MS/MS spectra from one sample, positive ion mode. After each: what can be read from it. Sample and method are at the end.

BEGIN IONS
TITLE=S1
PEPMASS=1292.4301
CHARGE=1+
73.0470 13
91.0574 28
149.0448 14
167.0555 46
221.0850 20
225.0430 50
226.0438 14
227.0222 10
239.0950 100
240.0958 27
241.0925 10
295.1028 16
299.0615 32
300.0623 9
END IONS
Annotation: Likely siloxane background ion. Estimated probability 0.95. RT = 6.7 min

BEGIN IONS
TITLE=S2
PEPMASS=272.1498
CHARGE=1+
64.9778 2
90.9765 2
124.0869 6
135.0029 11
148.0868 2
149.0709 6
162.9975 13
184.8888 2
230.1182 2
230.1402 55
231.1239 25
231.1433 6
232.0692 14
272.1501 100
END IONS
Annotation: Formula candidates: C13H22NO5+ (28% of fragment height). Neutral losses: C2H2O to 230.1402. RT = 7.1 min

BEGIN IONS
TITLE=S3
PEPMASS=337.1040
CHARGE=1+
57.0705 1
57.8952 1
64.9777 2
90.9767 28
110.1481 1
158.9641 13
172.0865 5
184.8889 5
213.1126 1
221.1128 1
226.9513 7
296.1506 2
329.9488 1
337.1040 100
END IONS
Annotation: The ion is C18H18NaO5+. Another ion of the same compound would help confirm this. RT = 7.0 min

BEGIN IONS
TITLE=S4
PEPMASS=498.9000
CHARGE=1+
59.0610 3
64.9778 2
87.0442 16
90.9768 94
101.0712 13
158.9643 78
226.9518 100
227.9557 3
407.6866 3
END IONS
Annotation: Probably not a sample metabolite as such: salt cluster ion, C7H3O10F6Na6+. Estimated probability 0.96. RT = 6.9 min

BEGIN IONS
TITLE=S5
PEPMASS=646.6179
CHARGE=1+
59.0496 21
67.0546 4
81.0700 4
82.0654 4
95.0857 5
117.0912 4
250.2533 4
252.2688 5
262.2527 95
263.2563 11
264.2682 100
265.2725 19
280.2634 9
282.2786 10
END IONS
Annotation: Best ion formula, uncertain: C42H80NO3+. Estimated probability 0.58. RT = 7.0 min.
Fragment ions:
  59.0496 = C3H7O+
  67.0546 = C5H7+
  81.0700 = C6H9+
  95.0857 = C7H11+
  250.2533 = C17H32N+
  252.2688 = C17H34N+
  262.2527 = C18H32N+
  264.2682 = C18H34N+
  280.2634 = C18H34NO+
  282.2786 = C18H36NO+

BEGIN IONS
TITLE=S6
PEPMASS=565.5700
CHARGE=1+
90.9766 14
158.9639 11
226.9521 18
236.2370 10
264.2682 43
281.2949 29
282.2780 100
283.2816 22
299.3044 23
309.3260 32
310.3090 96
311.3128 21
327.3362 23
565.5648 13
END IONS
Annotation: Likely N-[2-(hexadecanoylamino)ethyl]octadecanamide, CCCCCCCCCCCCCCCCCC(=O)NCCNC(=O)CCCCCCCCCCCCCCC or a close isomer (C36H72N2O2, [M+H]+). Estimated probability 0.72. RT = 6.7 min.
Candidates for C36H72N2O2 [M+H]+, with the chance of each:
  N-[2-(hexadecanoylamino)ethyl]octadecanamide, CCCCCCCCCCCCCCCCCC(=O)NCCNC(=O)CCCCCCCCCCCCCCC 0.72
  something else 0.28
Fragment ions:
  236.2370 = C16H30N+
  264.2682 = C18H34N+
  281.2949 = C18H37N2+
  282.2780 = C18H36NO+
  299.3044 = C18H39N2O+
  309.3260 = C20H41N2+
  310.3090 = C20H40NO+
  327.3362 = C20H43N2O+
  565.5648 = C36H73N2O2+ (precursor)

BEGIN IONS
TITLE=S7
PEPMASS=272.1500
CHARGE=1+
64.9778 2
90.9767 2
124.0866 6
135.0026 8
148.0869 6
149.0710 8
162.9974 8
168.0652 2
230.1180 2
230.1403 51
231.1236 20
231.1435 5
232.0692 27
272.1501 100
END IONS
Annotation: Best ion formula, uncertain: C14H18N5O+. Another ion of the same compound would help confirm this. Estimated probability 0.58. RT = 6.7 min.
Fragment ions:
  124.0866 = C6H10N3+
  148.0869 = C8H10N3+
  149.0710 = C8H9N2O+
  230.1403 = C12H16N5+ (C2H2O lost)
  231.1236 = C12H15N4O+ (C2H3N lost)
  272.1501 = C14H18N5O+ (precursor)

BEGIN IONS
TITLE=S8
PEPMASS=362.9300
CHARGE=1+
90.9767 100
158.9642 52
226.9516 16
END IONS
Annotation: Probably not a sample metabolite as such: salt cluster ion, C2H9O10SNa6+. Estimated probability 0.97. RT = 7.0 min

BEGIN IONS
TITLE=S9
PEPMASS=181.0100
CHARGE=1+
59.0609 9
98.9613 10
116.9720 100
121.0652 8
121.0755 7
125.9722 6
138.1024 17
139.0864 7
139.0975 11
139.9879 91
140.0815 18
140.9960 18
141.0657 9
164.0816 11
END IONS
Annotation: No annotation. RT = 6.9 min

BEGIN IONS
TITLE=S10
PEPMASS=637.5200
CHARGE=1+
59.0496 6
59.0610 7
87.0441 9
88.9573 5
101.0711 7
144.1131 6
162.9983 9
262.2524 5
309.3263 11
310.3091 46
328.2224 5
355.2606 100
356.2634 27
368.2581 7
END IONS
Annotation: Fragments with one fitting formula: 101.0711 C4H9N2O+, 87.0441 C4H7O2+, 59.0610 C2H7N2+, 59.0496 C3H7O+. RT = 6.8 min

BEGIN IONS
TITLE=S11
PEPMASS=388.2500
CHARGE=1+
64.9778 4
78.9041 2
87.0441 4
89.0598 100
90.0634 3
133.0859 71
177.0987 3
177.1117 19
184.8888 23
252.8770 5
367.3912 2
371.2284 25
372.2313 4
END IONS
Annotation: [M+NH4]+ of C16H34O9, probably Octaethylene glycol, OCCOCCOCCOCCOCCOCCOCCOCCO. Class: Organooxygen compounds. Estimated probability 0.89. RT = 6.8 min.
Candidates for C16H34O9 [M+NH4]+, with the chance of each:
  Octaethylene glycol, OCCOCCOCCOCCOCCOCCOCCOCCO 0.89
  something else 0.11
Fragment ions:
  89.0598 = C4H9O2+ from *CCOCCO
  133.0859 = C6H13O3+ from *CCOCCOCCO
  177.1117 = C8H17O4+ from *CCOCCOCCOCCO
  371.2284 = C16H35O9+ (NH3 lost)

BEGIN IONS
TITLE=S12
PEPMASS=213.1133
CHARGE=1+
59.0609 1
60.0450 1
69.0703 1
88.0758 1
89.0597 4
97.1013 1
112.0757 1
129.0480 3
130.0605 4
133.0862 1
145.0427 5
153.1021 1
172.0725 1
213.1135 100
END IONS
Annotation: Best ion formula, uncertain: C12H13N4+. Another ion of the same compound would help confirm this. RT = 6.7 min

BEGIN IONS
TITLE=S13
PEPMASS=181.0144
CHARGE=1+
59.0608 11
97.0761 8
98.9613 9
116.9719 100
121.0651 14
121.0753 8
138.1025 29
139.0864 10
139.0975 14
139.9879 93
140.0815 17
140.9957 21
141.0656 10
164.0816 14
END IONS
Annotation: Probably not a sample metabolite as such: nickel adduct ion, NiC6H9N3+. Estimated probability 0.54. RT = 7.1 min

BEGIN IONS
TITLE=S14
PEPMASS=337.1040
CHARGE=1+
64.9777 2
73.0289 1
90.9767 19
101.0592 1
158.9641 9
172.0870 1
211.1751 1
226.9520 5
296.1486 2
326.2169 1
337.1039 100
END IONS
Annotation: The ion is C18H18NaO5+. Another ion of the same compound would help confirm this. RT = 6.8 min

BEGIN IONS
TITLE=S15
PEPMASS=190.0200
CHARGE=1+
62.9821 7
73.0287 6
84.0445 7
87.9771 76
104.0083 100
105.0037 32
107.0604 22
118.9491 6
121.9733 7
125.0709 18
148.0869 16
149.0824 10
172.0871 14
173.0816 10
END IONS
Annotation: No confident match or formula. RT = 6.8 min

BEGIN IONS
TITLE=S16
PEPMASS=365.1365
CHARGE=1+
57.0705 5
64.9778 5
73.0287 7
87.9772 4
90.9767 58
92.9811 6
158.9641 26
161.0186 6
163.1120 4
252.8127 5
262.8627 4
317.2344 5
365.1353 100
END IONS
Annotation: Best ion formula, uncertain: C20H22NaO5+. Another ion of the same compound would help confirm this. RT = 7.0 min

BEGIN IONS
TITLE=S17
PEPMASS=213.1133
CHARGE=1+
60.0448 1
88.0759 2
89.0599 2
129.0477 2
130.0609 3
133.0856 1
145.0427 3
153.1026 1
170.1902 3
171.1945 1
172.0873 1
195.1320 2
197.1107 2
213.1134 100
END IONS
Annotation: Best ion formula, uncertain: C12H13N4+. Another ion of the same compound would help confirm this. RT = 7.1 min

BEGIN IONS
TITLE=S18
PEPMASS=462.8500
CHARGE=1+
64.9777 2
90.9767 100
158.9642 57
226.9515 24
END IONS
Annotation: Probably not a sample metabolite as such: salt cluster ion, C4H8O10Cl2Na6K+. Estimated probability 0.87. RT = 6.8 min

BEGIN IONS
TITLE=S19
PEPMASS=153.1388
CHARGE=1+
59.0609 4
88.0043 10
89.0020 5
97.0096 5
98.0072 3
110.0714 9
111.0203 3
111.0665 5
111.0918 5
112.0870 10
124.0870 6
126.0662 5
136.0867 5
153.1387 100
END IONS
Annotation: Best ion formula, uncertain: C9H17N2+. A better scan would help confirm this. RT = 6.9 min

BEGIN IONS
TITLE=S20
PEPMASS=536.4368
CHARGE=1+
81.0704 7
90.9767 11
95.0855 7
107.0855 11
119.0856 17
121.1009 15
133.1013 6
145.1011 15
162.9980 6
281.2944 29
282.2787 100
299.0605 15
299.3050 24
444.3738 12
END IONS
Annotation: Fragments with one fitting formula: 145.1011 C11H13+, 133.1013 C10H13+, 121.1009 C9H13+, 119.0856 C9H11+, 107.0855 C8H11+, 95.0855 C7H11+, 81.0704 C6H9+. RT = 7.1 min

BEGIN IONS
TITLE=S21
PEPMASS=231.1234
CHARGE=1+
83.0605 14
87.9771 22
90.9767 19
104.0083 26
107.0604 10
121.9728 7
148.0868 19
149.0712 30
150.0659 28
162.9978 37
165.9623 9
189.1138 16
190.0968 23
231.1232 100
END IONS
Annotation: Best ion formula, uncertain: C12H15N4O+. This spectrum alone may not be enough to confirm it. Estimated probability 0.78. RT = 7.1 min.
Fragment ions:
  83.0605 = C4H7N2+
  107.0604 = C6H7N2+
  148.0868 = C8H10N3+ (C4H5NO lost)
  149.0712 = C8H9N2O+ (C4H6N2 lost)
  150.0659 = C7H8N3O+ (C5H7N lost)
  189.1138 = C10H13N4+ (C2H2O lost)
  190.0968 = C10H12N3O+ (C2H3N lost)
  231.1232 = C12H15N4O+ (precursor)

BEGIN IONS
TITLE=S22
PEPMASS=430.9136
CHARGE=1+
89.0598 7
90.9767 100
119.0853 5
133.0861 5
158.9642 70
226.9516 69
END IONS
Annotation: Likely inorganic or metal-containing ion. Estimated probability 0.80. RT = 7.1 min

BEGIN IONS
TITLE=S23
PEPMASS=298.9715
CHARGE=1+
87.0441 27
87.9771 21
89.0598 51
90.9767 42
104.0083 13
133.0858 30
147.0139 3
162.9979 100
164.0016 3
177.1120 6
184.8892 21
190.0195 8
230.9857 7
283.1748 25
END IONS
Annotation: Fragments with one fitting formula: 89.0598 C4H9O2+, 87.0441 C4H7O2+. Often a marker: 89.0598 (polyethylene glycol unit); isomers are possible. RT = 7.2 min

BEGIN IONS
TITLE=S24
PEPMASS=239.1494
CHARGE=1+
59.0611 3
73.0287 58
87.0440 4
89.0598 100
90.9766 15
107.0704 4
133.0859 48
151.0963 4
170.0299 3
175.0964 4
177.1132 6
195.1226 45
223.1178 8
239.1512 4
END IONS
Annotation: [M+H]+ of C10H22O6, probably pentaethylene glycol, OCCOCCOCCOCCOCCO. Estimated probability 0.88. RT = 6.8 min.
Candidates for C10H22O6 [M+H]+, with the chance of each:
  pentaethylene glycol, OCCOCCOCCOCCOCCO 0.88
  something else 0.12
Fragment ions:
  73.0287 = C3H5O2+
  89.0598 = C4H9O2+ from *CCOCCO
  133.0859 = C6H13O3+ from *CCOCCOCCO
  151.0963 = C6H15O4+ from *OCCOCCOCCO
  177.1132 = C8H17O4+ from *CCOCCOCCOCCO
  195.1226 = C8H19O5+ (C2H4O lost)
  223.1178 = C9H19O6+ (CH4 lost)
  239.1512 = C10H23O6+ (precursor)

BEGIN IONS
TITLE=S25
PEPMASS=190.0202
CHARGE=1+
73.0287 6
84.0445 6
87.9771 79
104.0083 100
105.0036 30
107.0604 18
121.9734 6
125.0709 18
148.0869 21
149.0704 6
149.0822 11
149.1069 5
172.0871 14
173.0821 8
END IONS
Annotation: No confident match or formula. RT = 7.0 min

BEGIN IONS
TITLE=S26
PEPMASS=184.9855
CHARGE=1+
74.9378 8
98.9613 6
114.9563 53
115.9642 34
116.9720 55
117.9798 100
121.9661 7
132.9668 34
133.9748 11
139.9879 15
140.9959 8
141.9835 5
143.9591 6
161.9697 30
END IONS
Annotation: Likely inorganic or metal-containing ion. Estimated probability 0.80. RT = 6.8 min

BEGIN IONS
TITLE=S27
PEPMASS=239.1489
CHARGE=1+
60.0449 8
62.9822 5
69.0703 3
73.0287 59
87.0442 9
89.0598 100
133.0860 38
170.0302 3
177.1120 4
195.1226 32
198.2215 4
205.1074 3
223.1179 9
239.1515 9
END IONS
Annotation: [M+H]+ of C10H22O6, probably pentaethylene glycol, OCCOCCOCCOCCOCCO. Class: Organooxygen compounds. Estimated probability 0.87. RT = 7.1 min.
Candidates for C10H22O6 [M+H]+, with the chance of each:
  pentaethylene glycol, OCCOCCOCCOCCOCCO 0.87
  something else 0.13
Fragment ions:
  73.0287 = C3H5O2+
  87.0442 = C4H7O2+
  89.0598 = C4H9O2+ from *CCOCCO
  133.0860 = C6H13O3+ from *CCOCCOCCO
  177.1120 = C8H17O4+ from *CCOCCOCCOCCO
  195.1226 = C8H19O5+ (C2H4O lost)
  223.1179 = C9H19O6+ (CH4 lost)
  239.1515 = C10H23O6+ (precursor)

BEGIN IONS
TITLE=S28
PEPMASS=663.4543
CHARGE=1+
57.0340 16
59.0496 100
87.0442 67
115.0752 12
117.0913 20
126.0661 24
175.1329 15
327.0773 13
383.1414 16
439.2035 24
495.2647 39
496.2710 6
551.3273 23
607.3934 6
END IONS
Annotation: Fragments with one fitting formula: 87.0442 C4H7O2+, 59.0496 C3H7O+, 57.0340 C3H5O+. RT = 7.1 min

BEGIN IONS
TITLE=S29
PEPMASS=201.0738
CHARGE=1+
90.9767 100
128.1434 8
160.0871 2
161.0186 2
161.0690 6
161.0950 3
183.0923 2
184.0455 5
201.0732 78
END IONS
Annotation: Best ion formula, uncertain: C8H10N4NaO+. Another ion of the same compound would help confirm this. RT = 7.1 min

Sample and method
Organism or sample type: Homo sapiens
MS platform: Q Exactive
Run type: standard
Method: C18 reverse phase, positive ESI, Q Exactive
Extract: ethanol-water (9:1)
